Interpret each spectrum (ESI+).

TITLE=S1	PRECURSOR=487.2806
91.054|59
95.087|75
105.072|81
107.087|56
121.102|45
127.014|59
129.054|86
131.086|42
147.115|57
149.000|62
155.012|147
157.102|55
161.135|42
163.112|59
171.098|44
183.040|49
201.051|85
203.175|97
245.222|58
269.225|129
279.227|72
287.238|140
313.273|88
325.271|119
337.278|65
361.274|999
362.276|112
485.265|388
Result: C25H44O7P+; most likely C25H43O7P as [M+H]+. No structure assigned. Estimated probability 0.75. tR 8.2 min.

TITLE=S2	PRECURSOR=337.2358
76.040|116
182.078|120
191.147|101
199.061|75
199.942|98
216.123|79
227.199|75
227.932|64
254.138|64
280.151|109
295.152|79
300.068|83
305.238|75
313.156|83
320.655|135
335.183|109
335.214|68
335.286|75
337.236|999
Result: Ion formula probably C18H34NaO4+. This ion alone may not settle the call. tR 8.8 min.

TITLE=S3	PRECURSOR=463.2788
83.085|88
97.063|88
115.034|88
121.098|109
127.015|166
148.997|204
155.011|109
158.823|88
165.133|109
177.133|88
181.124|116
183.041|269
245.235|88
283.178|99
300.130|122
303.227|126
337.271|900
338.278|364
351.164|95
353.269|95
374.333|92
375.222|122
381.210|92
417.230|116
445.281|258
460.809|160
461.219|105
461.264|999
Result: Ion formula probably C23H44O7P+. A better scan would help confirm this. tR 8.8 min.

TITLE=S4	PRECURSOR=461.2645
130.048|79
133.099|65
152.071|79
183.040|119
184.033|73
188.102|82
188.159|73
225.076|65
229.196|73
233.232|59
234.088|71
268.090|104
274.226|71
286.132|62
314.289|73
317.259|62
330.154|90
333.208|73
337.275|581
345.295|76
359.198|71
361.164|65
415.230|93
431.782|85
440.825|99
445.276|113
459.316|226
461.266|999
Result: Ion formula C21H43NaO7P+; adduct and structure open. This ion alone may not settle the call. tR 8.9 min.

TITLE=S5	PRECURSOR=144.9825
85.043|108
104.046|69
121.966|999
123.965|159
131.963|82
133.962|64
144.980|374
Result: Ion formula probably C5H2N2NaS+. A better scan would help confirm this. Some main peaks are unassigned, so the spectrum may be mixed. tR 9.9 min.

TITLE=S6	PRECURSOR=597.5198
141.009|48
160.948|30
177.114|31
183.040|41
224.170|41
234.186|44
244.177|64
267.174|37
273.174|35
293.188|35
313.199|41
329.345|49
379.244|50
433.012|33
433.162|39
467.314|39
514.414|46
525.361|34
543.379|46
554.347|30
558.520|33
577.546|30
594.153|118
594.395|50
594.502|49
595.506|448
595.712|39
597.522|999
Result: Formula candidates: C35H69N2O5+ 0.10. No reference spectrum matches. tR 13.2 min.

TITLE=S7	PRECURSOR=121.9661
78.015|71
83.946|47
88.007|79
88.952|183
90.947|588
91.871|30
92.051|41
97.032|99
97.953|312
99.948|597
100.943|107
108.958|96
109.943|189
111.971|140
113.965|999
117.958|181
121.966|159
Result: Likely inorganic or metal-containing ion. Estimated probability 0.80. tR 15.0 min.

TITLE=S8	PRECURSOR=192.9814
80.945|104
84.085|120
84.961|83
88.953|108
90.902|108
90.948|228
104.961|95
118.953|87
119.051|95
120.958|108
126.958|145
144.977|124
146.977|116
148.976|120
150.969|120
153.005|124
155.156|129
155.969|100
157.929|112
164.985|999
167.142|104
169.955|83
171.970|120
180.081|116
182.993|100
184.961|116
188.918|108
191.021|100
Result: Mass differences fit CO to 164.985, CH2O2 to 146.977. Ion formula probably C5H5O6S+. A better scan would help confirm this. Some main peaks are unassigned, so the spectrum may be mixed. tR 15.0 min.

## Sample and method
Species: Mus musculus
Acquired on: maXis
Time: 11 months
Health: NASH, obesity, HCC, ABX
Extract: ethanol-water (9:1)
Antibiotics: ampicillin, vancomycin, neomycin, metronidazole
Strain: C57Bl/6
Method: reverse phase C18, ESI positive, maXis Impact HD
Material: feces
Treatment: high-fat diet
Project: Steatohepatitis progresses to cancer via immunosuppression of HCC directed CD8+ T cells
